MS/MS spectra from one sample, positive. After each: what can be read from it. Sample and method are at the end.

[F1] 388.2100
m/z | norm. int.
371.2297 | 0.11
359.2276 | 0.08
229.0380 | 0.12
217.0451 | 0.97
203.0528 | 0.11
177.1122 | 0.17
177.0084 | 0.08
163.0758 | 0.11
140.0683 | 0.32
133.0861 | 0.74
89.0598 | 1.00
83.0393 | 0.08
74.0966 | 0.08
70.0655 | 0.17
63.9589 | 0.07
Tentative composition C22H30NO5+. A better scan would help confirm this. Confidence 0.70. Eluted at 1.4 min.
Assigned peaks: 70.0655 C4H8N+ | 74.0966 C4H12N+ | 163.0758 C10H11O2+ | 229.0380 C12H7NO4+•

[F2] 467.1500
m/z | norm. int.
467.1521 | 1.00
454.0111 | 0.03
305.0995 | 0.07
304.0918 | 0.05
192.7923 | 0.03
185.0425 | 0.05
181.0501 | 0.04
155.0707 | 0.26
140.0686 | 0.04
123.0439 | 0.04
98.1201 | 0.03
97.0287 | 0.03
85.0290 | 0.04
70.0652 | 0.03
Fragments with one fitting formula: 155.0707 C8H11O3+, 97.0287 C5H5O2+, 85.0290 C4H5O2+, 70.0652 C4H8N+. Eluted at 1.4 min.

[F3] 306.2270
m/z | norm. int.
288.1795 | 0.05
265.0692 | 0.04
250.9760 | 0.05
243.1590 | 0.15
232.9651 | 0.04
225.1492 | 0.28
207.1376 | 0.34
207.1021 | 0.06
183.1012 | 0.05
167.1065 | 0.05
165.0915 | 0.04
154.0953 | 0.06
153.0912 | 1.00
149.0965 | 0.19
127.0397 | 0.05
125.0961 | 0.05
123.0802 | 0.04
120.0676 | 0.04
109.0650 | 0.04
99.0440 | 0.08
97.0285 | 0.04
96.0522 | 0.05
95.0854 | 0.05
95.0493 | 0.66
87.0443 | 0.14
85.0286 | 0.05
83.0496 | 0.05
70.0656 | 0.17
Tentative composition C15H32NO5+. Confidence 0.69. Eluted at 1.4 min.
Assigned peaks: 83.0496 C5H7O+ | 85.0286 C4H5O2+ | 87.0443 C4H7O2+ | 95.0493 C6H7O+ | 95.0854 C7H11+ | 97.0285 C5H5O2+ | 99.0440 C5H7O2+ | 109.0650 C7H9O+ | 123.0802 C8H11O+ | 125.0961 C8H13O+ | 127.0397 C6H7O3+ | 149.0965 C10H13O+ | 153.0912 C9H13O2+ | 165.0915 C10H13O2+ | 167.1065 C10H15O2+ | 207.1376 C13H19O2+ (loss of C2H13NO3) | 225.1492 C13H21O3+ (loss of C2H11NO2) | 243.1590 C13H23O4+ (loss of C2H9NO)

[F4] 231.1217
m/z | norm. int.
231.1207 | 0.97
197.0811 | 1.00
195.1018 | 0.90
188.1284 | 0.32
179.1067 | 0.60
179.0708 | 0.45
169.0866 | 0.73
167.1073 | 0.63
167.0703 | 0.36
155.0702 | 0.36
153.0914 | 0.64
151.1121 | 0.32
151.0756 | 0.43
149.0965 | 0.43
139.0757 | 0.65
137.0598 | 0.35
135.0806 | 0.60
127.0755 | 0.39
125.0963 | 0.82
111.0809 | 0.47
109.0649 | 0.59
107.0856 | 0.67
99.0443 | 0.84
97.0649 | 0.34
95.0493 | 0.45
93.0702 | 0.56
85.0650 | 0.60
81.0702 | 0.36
Precursor loses 2 H2O to 195.1018, C6H10O4 to 85.0650. Fragments with one fitting formula: 151.1121 C10H15O+, 111.0809 C7H11O+, 107.0856 C8H11+, 93.0702 C7H9+, 81.0702 C6H9+. Eluted at 1.4 min.

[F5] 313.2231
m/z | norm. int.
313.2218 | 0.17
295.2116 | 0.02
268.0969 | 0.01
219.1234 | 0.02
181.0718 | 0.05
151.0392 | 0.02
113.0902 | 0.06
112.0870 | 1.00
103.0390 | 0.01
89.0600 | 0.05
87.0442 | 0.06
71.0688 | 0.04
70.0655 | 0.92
Ranked ion formulas (unconfirmed): C15H29N4O3+ 0.87. The first would be C15H28N4O3 as [M+H]+. If C15H29N4O3+: main product ions: 112.0870 C5H10N3+, 87.0442 C4H7O2+, 70.0655 C4H8N+. Eluted at 1.4 min.

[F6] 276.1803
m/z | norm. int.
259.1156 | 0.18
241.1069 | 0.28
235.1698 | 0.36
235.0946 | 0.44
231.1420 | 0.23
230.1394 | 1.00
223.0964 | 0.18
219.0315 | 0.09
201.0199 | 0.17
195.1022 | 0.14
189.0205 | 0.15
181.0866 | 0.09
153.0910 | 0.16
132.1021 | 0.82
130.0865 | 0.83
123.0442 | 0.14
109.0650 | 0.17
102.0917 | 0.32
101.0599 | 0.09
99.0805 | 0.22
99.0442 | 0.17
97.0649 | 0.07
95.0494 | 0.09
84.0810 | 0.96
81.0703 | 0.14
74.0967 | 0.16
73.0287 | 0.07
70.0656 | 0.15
Composition C13H26NO5+; not identified further. A better scan would help confirm this. Confidence 0.95. Eluted at 1.4 min.
Assigned peaks: 70.0656 C4H8N+ | 73.0287 C3H5O2+ | 74.0967 C4H12N+ | 81.0703 C6H9+ | 84.0810 C5H10N+ | 95.0494 C6H7O+ | 97.0649 C6H9O+ | 99.0442 C5H7O2+ | 99.0805 C6H11O+ | 101.0599 C5H9O2+ | 102.0917 C5H12NO+ | 109.0650 C7H9O+ | 123.0442 C7H7O2+ | 130.0865 C6H12NO2+ | 132.1021 C6H14NO2+ | 181.0866 C10H13O3+ (loss of C3H13NO2) | 195.1022 C11H15O3+ (loss of C2H11NO2) | 230.1394 C11H20NO4+ (loss of C2H6O)

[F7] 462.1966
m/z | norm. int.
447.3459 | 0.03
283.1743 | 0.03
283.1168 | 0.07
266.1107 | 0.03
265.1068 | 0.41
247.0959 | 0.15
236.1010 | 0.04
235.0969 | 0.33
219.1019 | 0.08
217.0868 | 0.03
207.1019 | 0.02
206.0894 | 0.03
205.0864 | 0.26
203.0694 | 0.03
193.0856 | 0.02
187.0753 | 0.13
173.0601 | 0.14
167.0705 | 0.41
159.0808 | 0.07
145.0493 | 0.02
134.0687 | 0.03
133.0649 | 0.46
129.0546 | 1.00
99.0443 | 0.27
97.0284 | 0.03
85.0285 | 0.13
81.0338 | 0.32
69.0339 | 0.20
Likely formula C20H28O11 ([M+NH4]+, ion C20H32NO11+). Confidence 0.81. Eluted at 1.4 min.
Assigned peaks: 69.0339 C4H5O+ | 81.0338 C5H5O+ | 85.0285 C4H5O2+ | 99.0443 C5H7O2+ | 129.0546 C6H9O3+ | 133.0649 C9H9O+ | 159.0808 C11H11O+ | 167.0705 C9H11O3+ | 173.0601 C11H9O2+ | 187.0753 C12H11O2+ | 205.0864 C12H13O3+ | 219.1019 C13H15O3+ | 235.0969 C13H15O4+ | 247.0959 C14H15O4+ | 265.1068 C14H17O5+ | 283.1168 C14H19O6+

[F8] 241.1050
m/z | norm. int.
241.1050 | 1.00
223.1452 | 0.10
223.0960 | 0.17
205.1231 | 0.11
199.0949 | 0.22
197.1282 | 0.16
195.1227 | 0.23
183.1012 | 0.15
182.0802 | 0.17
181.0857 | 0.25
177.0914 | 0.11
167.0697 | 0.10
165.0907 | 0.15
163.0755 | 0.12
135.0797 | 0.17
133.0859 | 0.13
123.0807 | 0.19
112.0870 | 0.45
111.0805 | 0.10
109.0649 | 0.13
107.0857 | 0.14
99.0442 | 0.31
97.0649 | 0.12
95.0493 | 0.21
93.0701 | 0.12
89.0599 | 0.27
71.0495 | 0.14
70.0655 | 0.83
Precursor loses C2H2O to 199.0949. Fragments with one fitting formula: 89.0599 C4H9O2+, 71.0495 C4H7O+, 70.0655 C4H8N+. Often a marker: 89.0599 (polyethylene glycol unit), 70.0655 (proline immonium); isomers are possible. Eluted at 1.4 min.

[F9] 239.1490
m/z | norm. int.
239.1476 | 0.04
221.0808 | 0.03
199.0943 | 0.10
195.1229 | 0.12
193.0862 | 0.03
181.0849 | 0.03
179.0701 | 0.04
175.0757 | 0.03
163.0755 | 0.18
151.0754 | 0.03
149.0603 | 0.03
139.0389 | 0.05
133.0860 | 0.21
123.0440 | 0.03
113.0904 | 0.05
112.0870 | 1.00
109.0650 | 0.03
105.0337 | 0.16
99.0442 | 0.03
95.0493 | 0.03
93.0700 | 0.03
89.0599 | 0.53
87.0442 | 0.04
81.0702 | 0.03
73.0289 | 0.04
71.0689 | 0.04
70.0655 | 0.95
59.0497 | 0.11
Fragments with one fitting formula: 89.0599 C4H9O2+, 70.0655 C4H8N+, 59.0497 C3H7O+. Often a marker: 89.0599 (polyethylene glycol unit), 70.0655 (proline immonium); isomers are possible. Eluted at 1.4 min.

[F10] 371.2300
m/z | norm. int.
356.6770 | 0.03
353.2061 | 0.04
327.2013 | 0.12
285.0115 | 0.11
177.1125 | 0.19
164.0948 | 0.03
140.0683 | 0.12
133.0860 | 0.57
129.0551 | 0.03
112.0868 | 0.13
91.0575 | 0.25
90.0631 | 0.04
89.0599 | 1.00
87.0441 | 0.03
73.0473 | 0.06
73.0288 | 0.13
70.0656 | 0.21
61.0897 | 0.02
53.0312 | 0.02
Fragments with one fitting formula: 112.0868 C5H10N3+, 89.0599 C4H9O2+, 73.0288 C3H5O2+, 70.0656 C4H8N+. Often a marker: 89.0599 (polyethylene glycol unit), 70.0656 (proline immonium); isomers are possible. Eluted at 1.4 min.

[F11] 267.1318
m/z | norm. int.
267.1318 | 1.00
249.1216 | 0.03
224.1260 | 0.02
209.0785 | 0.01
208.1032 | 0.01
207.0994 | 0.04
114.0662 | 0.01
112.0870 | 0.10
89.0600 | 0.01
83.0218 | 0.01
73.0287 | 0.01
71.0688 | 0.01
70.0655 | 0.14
Precursor loses H2O to 249.1216, HNCO to 224.1260. Fragments with one fitting formula: 70.0655 C4H8N+. Often a marker: 70.0655 (proline immonium); isomers are possible. Eluted at 1.4 min.

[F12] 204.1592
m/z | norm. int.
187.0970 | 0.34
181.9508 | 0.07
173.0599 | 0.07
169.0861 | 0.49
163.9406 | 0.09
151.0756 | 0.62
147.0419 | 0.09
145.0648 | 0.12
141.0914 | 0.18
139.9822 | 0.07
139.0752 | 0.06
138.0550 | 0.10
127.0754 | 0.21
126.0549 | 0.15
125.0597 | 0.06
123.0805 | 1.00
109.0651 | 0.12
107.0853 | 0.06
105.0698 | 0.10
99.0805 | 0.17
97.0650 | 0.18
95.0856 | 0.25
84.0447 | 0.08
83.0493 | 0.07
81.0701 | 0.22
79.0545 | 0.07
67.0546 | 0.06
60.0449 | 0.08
Likely formula C10H18O3 ([M+NH4]+, ion C10H22NO3+). Confidence 0.77. Eluted at 1.4 min.
Assigned peaks: 67.0546 C5H7+ | 79.0545 C6H7+ | 81.0701 C6H9+ | 83.0493 C5H7O+ | 95.0856 C7H11+ | 97.0650 C6H9O+ | 99.0805 C6H11O+ | 105.0698 C8H9+ (loss of C2H13NO3) | 107.0853 C8H11+ (loss of C2H11NO3) | 109.0651 C7H9O+ (loss of C3H13NO2) | 123.0805 C8H11O+ (loss of C2H11NO2) | 127.0754 C7H11O2+ (loss of C3H11NO) | 141.0914 C8H13O2+ (loss of C2H9NO)

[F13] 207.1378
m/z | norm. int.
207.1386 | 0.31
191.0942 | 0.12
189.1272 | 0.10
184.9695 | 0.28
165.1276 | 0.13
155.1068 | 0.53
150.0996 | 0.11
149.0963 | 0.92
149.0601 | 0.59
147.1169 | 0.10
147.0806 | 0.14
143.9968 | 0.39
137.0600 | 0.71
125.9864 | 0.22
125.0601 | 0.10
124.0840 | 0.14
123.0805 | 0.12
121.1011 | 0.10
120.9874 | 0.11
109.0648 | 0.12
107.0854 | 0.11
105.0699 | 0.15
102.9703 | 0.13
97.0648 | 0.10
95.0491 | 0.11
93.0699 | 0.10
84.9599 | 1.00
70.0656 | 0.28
Precursor loses H2O to 189.1272, C2H2O to 165.1276, C2H4O2 to 147.1169. Fragments with one fitting formula: 147.1169 C11H15+, 125.0601 C7H9O2+, 121.1011 C9H13+, 107.0854 C8H11+, 105.0699 C8H9+, 93.0699 C7H9+, 70.0656 C4H8N+. Often a marker: 70.0656 (proline immonium); isomers are possible. Eluted at 1.4 min.

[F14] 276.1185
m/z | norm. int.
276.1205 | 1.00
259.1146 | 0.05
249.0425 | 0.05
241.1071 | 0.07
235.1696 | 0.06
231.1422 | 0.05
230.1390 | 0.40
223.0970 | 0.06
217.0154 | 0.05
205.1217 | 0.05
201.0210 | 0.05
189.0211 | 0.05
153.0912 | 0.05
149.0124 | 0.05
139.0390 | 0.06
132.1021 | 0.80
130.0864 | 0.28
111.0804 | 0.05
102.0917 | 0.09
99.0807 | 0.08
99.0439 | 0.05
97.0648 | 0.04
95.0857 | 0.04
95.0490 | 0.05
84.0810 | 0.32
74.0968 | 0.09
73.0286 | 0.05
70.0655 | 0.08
Fragments with one fitting formula: 102.0917 C5H12NO+, 84.0810 C5H10N+, 74.0968 C4H12N+, 73.0286 C3H5O2+, 70.0655 C4H8N+. Often a marker: 84.0810 (lysine or pipecolate immonium); isomers are possible. Eluted at 1.5 min.

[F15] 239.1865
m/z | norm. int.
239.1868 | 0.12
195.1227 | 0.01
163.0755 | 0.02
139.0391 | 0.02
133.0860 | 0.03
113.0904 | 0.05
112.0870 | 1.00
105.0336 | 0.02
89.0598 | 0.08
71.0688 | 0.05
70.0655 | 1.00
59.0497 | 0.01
Ranked ion formulas (unconfirmed): C12H23N4O+ 0.50. Fragments with one fitting formula: 70.0655 C4H8N+. Often a marker: 70.0655 (proline immonium); isomers are possible. Eluted at 1.5 min.

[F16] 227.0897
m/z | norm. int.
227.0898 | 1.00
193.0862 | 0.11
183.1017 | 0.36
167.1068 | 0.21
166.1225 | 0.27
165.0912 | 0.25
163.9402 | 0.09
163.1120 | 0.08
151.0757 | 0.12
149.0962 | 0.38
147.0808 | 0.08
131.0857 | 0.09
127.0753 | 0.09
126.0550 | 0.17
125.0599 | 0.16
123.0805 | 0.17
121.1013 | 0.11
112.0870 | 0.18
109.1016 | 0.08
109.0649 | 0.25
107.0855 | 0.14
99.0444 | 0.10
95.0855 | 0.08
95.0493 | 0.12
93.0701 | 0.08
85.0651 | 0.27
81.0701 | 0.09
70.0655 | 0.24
Fragments with one fitting formula: 121.1013 C9H13+, 107.0855 C8H11+, 99.0444 C5H7O2+, 95.0855 C7H11+, 93.0701 C7H9+, 85.0651 C5H9O+, 81.0701 C6H9+, 70.0655 C4H8N+. Often a marker: 70.0655 (proline immonium); isomers are possible. Eluted at 1.5 min.

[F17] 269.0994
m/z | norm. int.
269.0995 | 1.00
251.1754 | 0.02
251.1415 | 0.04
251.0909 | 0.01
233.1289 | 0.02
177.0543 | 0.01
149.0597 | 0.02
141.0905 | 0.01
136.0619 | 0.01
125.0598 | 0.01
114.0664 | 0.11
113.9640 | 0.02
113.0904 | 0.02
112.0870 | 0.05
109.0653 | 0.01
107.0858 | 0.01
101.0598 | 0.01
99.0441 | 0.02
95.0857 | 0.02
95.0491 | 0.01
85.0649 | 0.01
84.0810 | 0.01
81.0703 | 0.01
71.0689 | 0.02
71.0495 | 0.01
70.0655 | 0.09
Fragments with one fitting formula: 95.0857 C7H11+, 84.0810 C5H10N+, 81.0703 C6H9+, 71.0495 C4H7O+, 70.0655 C4H8N+. Often a marker: 70.0655 (proline immonium); isomers are possible. Eluted at 1.5 min.

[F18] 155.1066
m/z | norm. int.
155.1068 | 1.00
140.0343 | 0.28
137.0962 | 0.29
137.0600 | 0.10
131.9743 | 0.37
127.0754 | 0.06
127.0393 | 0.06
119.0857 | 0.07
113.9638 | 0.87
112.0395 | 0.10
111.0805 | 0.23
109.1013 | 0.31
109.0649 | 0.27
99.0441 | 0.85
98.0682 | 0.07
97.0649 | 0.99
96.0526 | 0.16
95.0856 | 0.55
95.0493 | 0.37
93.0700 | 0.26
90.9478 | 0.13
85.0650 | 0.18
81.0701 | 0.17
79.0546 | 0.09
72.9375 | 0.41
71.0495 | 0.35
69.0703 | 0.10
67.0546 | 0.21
Likely formula C9H14O2 ([M+H]+, ion C9H15O2+). Confidence 0.85. Eluted at 1.5 min.
Assigned peaks: 67.0546 C5H7+ (loss of C4H8O2) | 69.0703 C5H9+ (loss of C4H6O2) | 71.0495 C4H7O+ (loss of C5H8O) | 79.0546 C6H7+ (loss of C3H8O2) | 81.0701 C6H9+ (loss of C3H6O2) | 85.0650 C5H9O+ (loss of C4H6O) | 93.0700 C7H9+ (loss of C2H6O2) | 95.0493 C6H7O+ (loss of C3H8O) | 95.0856 C7H11+ (loss of C2H4O2) | 97.0649 C6H9O+ (loss of C3H6O) | 99.0441 C5H7O2+ (loss of C4H8) | 109.0649 C7H9O+ (loss of C2H6O) | 109.1013 C8H13+ (loss of CH2O2) | 111.0805 C7H11O+ (loss of C2H4O) | 119.0857 C9H11+ (loss of 2 H2O) | 127.0754 C7H11O2+ (loss of C2H4) | 137.0962 C9H13O+ (loss of H2O) | 155.1068 C9H15O2+ (precursor)

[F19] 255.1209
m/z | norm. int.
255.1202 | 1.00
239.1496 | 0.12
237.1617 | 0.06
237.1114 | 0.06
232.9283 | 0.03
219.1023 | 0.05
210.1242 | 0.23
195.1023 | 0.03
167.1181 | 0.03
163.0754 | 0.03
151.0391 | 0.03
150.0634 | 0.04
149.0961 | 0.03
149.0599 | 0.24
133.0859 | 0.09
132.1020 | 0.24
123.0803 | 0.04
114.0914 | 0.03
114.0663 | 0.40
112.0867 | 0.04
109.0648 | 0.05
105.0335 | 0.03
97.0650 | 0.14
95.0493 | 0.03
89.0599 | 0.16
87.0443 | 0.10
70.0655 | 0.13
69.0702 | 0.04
Precursor loses H2O to 237.1114. Fragments with one fitting formula: 112.0867 C5H10N3+, 89.0599 C4H9O2+, 87.0443 C4H7O2+, 70.0655 C4H8N+, 69.0702 C5H9+. Often a marker: 89.0599 (polyethylene glycol unit), 70.0655 (proline immonium); isomers are possible. Eluted at 1.5 min.

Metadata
Species: Homo sapiens
Acquired on: Q Exactive
Sample: time: day 7; method: C18 reverse phase, positive ESI, Q Exactive; material: feces; extract: ethanol-water (9:1)
Tags: SEED, untargeted metabolomics, fecal
Accession: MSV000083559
